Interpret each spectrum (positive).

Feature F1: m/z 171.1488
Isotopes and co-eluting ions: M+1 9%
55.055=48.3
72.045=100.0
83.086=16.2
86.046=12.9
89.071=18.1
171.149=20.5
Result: Tentatively 3-Cyclohexyl-1,1-dimethylurea, CN(C)C(=O)NC1CCCCC1 (C9H18N2O, [M+H]+). (p = 0.52). Eluted at 26.7 min. Energy setting: 53.
Peak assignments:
171.149 C9H19N2O+ (precursor)
89.071 C3H9N2O+ (loss of C6H10)
83.086 C6H11+ (loss of C3H8N2O)
72.045 C3H6NO+ (loss of C6H13N)
55.055 C4H7+
Structure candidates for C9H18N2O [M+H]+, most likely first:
3-Cyclohexyl-1,1-dimethylurea, CN(C)C(=O)NC1CCCCC1: 52%
none of these: 48%

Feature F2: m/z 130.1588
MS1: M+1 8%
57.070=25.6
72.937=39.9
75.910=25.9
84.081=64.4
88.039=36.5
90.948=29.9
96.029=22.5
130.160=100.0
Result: Best ion formula, uncertain: C8H20N+. Some main peaks are unassigned, so the spectrum may be mixed. Eluted at 26.7 min. Energy setting: 53.

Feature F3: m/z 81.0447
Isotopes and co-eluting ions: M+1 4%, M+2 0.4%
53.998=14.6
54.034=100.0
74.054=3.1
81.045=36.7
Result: Best ion formula, uncertain: C4H5N2+. (p = 0.52). Eluted at 26.8 min. Energy setting: 53.
Peak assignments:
81.045 C4H5N2+ (precursor)
54.034 C3H4N+ (loss of HCN)
Structure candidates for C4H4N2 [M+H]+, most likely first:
Pyrimidine, c1cncnc1: 37%
Pyrazine, c1cnccn1: 4%
none of these: 59%

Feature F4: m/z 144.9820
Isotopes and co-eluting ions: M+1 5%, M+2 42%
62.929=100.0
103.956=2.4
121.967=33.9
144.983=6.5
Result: Likely inorganic or metal-containing ion. (p = 0.80). Eluted at 26.8 min. Energy setting: 53.

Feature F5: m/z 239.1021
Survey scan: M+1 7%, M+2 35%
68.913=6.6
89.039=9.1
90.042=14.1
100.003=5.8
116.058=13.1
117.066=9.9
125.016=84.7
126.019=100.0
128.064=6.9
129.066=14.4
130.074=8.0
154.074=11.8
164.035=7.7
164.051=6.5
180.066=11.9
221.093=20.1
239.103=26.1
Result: The ion is C13H17ClNO+. The selected precursor is its M+1 isotope peak. Eluted at 26.8 min. Energy setting: 53.

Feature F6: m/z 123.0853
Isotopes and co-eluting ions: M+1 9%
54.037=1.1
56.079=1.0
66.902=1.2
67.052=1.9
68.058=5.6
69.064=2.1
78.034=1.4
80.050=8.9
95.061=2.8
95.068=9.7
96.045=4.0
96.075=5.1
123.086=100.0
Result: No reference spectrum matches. No confident formula. Mass differences fit HCN to 96.075. Eluted at 26.8 min. Energy setting: 53.

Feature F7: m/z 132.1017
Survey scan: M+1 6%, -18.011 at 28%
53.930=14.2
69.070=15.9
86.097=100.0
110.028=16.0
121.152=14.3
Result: C6H14NO2+; most likely C6H13NO2 as [M+H]+. No structure assigned. Likely class: Carboxylic acids and derivatives. (p = 0.82). Eluted at 26.7 min. Energy setting: 53.
Peak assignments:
86.097 C5H12N+ (loss of CH2O2)
69.070 C5H9+ (loss of CH5NO2)
Structure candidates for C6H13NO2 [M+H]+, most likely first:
Leucine, CC(C)CC(N)C(=O)O: 34%
Isoleucine, CCC(C)C(N)C(=O)O: 14%
Norleucine, CCCCC(N)C(=O)O: 9%
none of these: 43%

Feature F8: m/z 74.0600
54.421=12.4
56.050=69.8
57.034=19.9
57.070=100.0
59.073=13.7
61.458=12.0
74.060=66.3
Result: The ion is C3H8NO+. A better scan would help confirm this. The spectrum may be mixed. Eluted at 26.7 min. Energy setting: 53.

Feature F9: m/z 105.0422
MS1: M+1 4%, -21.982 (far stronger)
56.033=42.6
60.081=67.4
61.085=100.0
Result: The ion is C4H6N2Na+. This ion alone may not settle the call. Eluted at 26.8 min. Energy setting: 53.

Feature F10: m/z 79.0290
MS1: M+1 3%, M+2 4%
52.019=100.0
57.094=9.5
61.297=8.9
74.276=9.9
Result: C4H3N2+; most likely C4H2N2 as [M+H]+. No structure assigned. A better scan would help confirm this. (p = 0.78). Eluted at 26.8 min. Energy setting: 53.
Peak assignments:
52.019 C3H2N+ (loss of HCN)

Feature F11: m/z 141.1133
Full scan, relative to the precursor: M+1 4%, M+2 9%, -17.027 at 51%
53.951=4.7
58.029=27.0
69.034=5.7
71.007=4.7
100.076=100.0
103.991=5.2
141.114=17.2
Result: Best ion formula, uncertain: C6H13N4+. Some main peaks are unassigned, so the spectrum may be mixed. Eluted at 26.8 min. Energy setting: 53.

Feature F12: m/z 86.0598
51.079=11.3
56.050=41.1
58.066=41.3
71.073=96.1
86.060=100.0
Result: C4H8NO+; most likely C4H7NO as [M+H]+. No structure assigned. The spectrum may be mixed. Eluted at 26.8 min. Energy setting: 53.

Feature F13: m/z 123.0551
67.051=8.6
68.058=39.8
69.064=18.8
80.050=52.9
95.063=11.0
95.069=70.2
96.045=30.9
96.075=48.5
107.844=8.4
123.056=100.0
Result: The ion is C6H7N2O+. The spectrum may be mixed. Eluted at 26.7 min. Energy setting: 53.

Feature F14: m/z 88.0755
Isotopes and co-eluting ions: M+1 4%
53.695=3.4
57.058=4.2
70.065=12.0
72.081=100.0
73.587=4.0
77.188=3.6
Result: C4H10NO+; most likely C4H9NO as [M+H]+. No structure assigned. Eluted at 26.8 min. Energy setting: 53.

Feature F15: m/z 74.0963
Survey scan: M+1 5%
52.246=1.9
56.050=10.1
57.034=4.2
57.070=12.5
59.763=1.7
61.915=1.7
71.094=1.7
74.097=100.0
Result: The ion is C4H12N+. Eluted at 26.7 min. Energy setting: 53.

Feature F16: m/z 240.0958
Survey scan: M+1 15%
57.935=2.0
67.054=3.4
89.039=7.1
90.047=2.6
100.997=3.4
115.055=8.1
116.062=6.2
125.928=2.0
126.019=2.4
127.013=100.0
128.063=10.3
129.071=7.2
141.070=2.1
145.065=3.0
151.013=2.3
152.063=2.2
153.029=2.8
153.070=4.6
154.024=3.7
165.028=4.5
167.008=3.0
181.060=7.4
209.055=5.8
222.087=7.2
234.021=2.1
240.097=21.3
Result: The ion is C13H17ClNO+. The selected precursor is its M+2 isotope peak. Eluted at 26.8 min. Energy setting: 53.

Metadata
Sample origin: Rattus norvegicus
Acquired on: Thermo Q Exactive Orbitrap
Time: 3 weeks treatment
Treatment: fluoxetine
Dose: 15 mg/kg/day
Material: serum
Health: control (group housed)
Sample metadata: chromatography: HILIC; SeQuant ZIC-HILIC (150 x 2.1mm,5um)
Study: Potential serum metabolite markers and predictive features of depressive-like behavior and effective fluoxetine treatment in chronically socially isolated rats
